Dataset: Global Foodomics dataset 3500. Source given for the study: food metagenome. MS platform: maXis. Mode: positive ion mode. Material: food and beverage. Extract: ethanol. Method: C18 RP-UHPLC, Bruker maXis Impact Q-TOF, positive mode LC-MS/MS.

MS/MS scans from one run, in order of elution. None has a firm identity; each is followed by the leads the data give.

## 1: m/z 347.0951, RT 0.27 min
347.095, 999 <precursor> | 185.042, 377 <C6H10NaO5+> | 217.069, 239 <C7H14NaO6+> | 175.061, 69 | 111.044, 60 <C6H7O2+> | 166.037, 60 | 182.033, 59 | 98.978, 59 | 191.033, 56 <C10H7O4+> | 147.031, 50 | 180.034, 49 | 140.066, 48 | 173.024, 47 | 212.045, 46 | 187.058, 44 <C6H12NaO5+> | 139.038, 43 | 143.002, 43 | 124.992, 42
What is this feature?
Tentative composition C12H20NaO10+.

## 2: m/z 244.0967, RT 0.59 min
108.044, 999 <C6H6NO+> | 244.097, 904 <precursor> | 123.043, 873 <C7H7O2+> | 122.061, 191 | 126.053, 98 | 134.059, 92 | 124.049, 63 | 137.057, 55
Best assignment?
C14H14NO3+; most likely C14H13NO3 as [M+H]+. No structure assigned.

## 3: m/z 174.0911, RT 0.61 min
174.092, 999 <precursor> | 144.081, 630 <C10H10N+ loss of CH2O> | 131.071, 202 | 107.072, 153 <C7H9N+•> | 146.096, 109 <C10H12N+ loss of CO> | 132.081, 103 <C9H10N+ loss of C2H2O> | 115.053, 81 | 130.063, 79 | 125.048, 70 | 92.050, 62 <C6H6N+ loss of C5H6O> | 145.084, 62 | 81.032, 40 <C5H5O+ loss of C6H7N> | 94.066, 39 <C6H8N+ loss of C5H4O> | 128.050, 36 <C9H6N+ loss of C2H6O> | 106.062, 34 | 91.055, 33 | 108.075, 33 | 103.055, 31 <C8H7+ loss of C3H5NO> | 93.055, 31
Which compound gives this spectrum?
Tentative composition C11H12NO+. A better scan would help confirm this.

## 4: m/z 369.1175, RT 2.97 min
163.039, 999 <C9H7O3+> | 135.044, 158 <C8H7O2+> | 145.029, 105 <C9H5O2+> | 164.042, 84 | 117.031, 43
Identity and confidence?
C17H21O9+; most likely C17H20O9 as [M+H]+. No structure assigned. Class: Cinnamic acids and derivatives.
Possible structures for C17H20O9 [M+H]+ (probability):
  Methyl chlorogenate, COC(=O)C1(O)CC(O)C(O)C(OC(=O)C=Cc2ccc(O)c(O)c2)C1 0.30
  Methyl-4-O-caffeoylquinate, COC(=O)C1(O)CC(O)C(OC(=O)C=Cc2ccc(O)c(O)c2)C(O)C1 0.11
  3-O-caffeoyl-1-methylquinic acid, COC1(C(=O)O)CC(O)C(O)C(OC(=O)C=Cc2ccc(O)c(O)c2)C1 0.07
  COC1(C(=O)O)CC(O)C(OC(=O)C=Cc2ccc(O)c(O)c2)C(O)C1 0.03
  COC1(C(=O)O)CCC(OC(=O)C=Cc2ccc(O)c(O)c2)C(O)C1O 0.03
  something else 0.46

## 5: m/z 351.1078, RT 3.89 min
177.054, 999 <C10H9O3+> | 145.028, 752 <C9H5O2+> | 117.034, 159 <C8H5O+> | 149.058, 148 | 178.058, 85 | 146.030, 35 | 195.062, 31 | 351.104, 30 <precursor> | 89.039, 27 | 111.047, 25 | 135.043, 23 | 162.036, 21 | 349.147, 20 | 150.063, 18 | 308.129, 17
Best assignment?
Ion formula C17H19O8+; adduct and structure open.
Possible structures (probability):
  3-O-Feruloylquinic acid, COc1cc(C=CC(=O)OC2CC(O)(C(=O)O)CC(O)C2O)ccc1O as [M+H-H2O]+ 0.30
  3-Feruloyl-1,5-quinolactone, COc1cc(C=CC(=O)OC2CC3(O)CC(OC3=O)C2O)ccc1O as [M+H]+ 0.10
  4-Feruloyl-1,5-quinolactone, COc1cc(C=CC(=O)OC2C(O)CC3(O)CC2OC3=O)ccc1O as [M+H]+ 0.08
  4-Feruloylquinic acid, COc1cc(C=CC(=O)OC2C(O)CC(O)(C(=O)O)CC2O)ccc1O as [M+H-H2O]+ 0.07
  COc1cc(C=CC(=O)OC2CC(C(=O)O)=CC(O)C2O)ccc1O as [M+H]+ 0.04
  something else 0.41

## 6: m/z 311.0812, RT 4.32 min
156.077, 999 <C6H10N3O2+ (piece *Nc1cc(OC)nc(OC)n1)> | 156.011, 349 <C6H6NO2S+ (piece *S(=O)(=O)c1ccc(N)cc1)> | 108.044, 343 <C6H6NO+> | 311.081, 195 <precursor> | 245.103, 111 <C12H13N4O2+ loss of H2O2S> | 154.061, 98 <C6H8N3O2+ (piece *Nc1cc(OC)nc(OC)n1)> | 218.023, 87 <C6H8N3O4S+ (piece *S(=O)(=O)Nc1cc(OC)nc(OC)n1)> | 155.068, 72 | 173.058, 72 | 92.050, 68 <C6H6N+ (piece *c1ccc(N)cc1)> | 157.079, 57 | 230.080, 51 | 141.053, 41 | 127.049, 37 | 157.047, 31 | 157.014, 22 | 110.060, 18 | 246.104, 17 | 109.047, 17 | 126.064, 16 | 158.008, 16 | 236.035, 11
Annotation?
Likely Sulfadimethoxine, COc1cc(NS(=O)(=O)c2ccc(N)cc2)nc(OC)n1 (C12H14N4O4S, [M+H]+).
Possible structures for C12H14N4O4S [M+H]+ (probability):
  Sulfadimethoxine, COc1cc(NS(=O)(=O)c2ccc(N)cc2)nc(OC)n1 0.79
  sulphamoprine, COc1cc(OC)nc(NS(=O)(=O)c2ccc(N)cc2)n1 0.09
  Sulfadoxine, COc1ncnc(NS(=O)(=O)c2ccc(N)cc2)c1OC 0.05
  something else 0.07

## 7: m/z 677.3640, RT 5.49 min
677.365, 999 <precursor> | 494.271, 107 <C25H37N5NaO4+> | 495.278, 55 | 436.185, 45 | 675.269, 36 | 191.071, 35 <C11H11O3+>
Identity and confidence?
C34H50N6NaO7+; most likely C34H50N6O7 as [M+Na]+. No structure assigned. Another ion of the same compound would help confirm this.

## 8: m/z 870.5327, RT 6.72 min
320.160, 999 | 438.296, 824 | 325.212, 786 | 439.302, 255 | 321.165, 217 | 551.378, 177 | 155.082, 136 | 86.097, 125 <C5H12N+> | 326.216, 117 | 297.217, 103 <C16H29N2O3+> | 433.242, 90 | 410.298, 78 | 440.304, 73 | 552.381, 63 | 322.168, 42 | 434.245, 37 | 223.108, 33
What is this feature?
Tentative composition C45H72N7O10+.

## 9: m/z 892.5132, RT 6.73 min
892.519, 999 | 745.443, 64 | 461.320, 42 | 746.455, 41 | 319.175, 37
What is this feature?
Tentative composition C45H71N7NaO10+. A better scan would help confirm this.

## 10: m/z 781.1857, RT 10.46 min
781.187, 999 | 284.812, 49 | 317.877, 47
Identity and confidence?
Reads as siloxane background ion. A better scan would help confirm this.

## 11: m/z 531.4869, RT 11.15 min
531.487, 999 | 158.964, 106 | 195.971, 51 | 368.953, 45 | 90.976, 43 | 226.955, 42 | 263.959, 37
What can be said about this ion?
Ion formula C32H64N2NaO2+; adduct and structure open. Another ion of the same compound would help confirm this.

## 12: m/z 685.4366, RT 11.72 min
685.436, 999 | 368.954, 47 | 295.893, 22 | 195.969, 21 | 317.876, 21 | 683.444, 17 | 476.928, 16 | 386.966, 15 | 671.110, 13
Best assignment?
Ion formula C42H63NaO4P+; adduct and structure open. Another ion of the same compound would help confirm this.

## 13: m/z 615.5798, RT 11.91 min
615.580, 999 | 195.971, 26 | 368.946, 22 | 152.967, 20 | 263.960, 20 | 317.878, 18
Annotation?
Ion formula C38H76N2NaO2+; adduct and structure open. Another ion of the same compound would help confirm this.

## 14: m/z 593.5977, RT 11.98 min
310.310, 999 <C20H40NO+> | 327.336, 319 <C20H43N2O+> | 311.314, 280 | 368.950, 275 | 309.328, 204 <C20H41N2+> | 386.964, 103 | 195.969, 89 | 328.338, 81 | 263.960, 80 | 593.598, 76 <precursor> | 235.965, 53 | 300.949, 45 | 436.941, 42 | 281.299, 39
Best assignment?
Likely CCCCCCCCCCCCCCCCCC(=O)NCCNC(=O)CCCCCCCCCCCCCCCCC or a close isomer (C38H76N2O2, [M+H]+).
Possible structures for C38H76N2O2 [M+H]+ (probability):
  CCCCCCCCCCCCCCCCCC(=O)NCCNC(=O)CCCCCCCCCCCCCCCCC 0.74
  something else 0.26

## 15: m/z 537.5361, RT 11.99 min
282.279, 999 <C18H36NO+> | 283.284, 234 | 299.307, 161 <C18H39N2O+> | 281.295, 151 <C18H37N2+> | 300.309, 35 | 284.285, 24 | 537.537, 24 <precursor> | 310.311, 12
Identity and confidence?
Tentatively N-[2-(hexadecanoylamino)ethyl]hexadecanamide, CCCCCCCCCCCCCCCC(=O)NCCNC(=O)CCCCCCCCCCCCCCC or a related isomer (C34H68N2O2, [M+H]+).
Possible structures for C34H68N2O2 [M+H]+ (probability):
  N-[2-(hexadecanoylamino)ethyl]hexadecanamide, CCCCCCCCCCCCCCCC(=O)NCCNC(=O)CCCCCCCCCCCCCCC 0.68
  something else 0.32

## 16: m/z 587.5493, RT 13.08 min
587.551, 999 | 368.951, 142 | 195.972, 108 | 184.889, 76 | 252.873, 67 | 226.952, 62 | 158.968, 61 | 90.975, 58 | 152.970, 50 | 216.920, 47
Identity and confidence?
Reads as inorganic or metal-containing ion.

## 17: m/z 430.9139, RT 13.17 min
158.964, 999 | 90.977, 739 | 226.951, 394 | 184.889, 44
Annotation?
Likely salt cluster ion: C6H6O12Na7+.

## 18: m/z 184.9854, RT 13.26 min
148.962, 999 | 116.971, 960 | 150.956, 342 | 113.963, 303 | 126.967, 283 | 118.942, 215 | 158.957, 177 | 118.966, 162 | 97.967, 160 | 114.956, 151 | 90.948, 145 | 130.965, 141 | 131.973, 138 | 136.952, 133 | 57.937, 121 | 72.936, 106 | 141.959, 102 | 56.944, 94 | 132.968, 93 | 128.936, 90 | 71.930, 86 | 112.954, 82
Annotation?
Reads as inorganic or metal-containing ion.

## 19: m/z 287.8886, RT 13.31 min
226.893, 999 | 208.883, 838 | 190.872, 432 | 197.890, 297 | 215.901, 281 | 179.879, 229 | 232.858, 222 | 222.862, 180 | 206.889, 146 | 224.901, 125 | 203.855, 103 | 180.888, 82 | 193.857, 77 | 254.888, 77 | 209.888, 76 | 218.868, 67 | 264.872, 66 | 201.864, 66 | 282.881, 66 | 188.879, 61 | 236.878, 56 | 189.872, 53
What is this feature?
Reads as inorganic or metal-containing ion.

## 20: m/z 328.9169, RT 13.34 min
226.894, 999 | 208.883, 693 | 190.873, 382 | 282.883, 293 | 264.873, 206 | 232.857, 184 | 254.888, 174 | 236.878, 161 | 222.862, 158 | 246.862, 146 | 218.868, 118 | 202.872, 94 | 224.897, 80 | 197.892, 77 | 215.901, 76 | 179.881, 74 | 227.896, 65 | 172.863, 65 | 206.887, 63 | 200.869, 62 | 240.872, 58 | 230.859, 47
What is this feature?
Reads as inorganic or metal-containing ion.
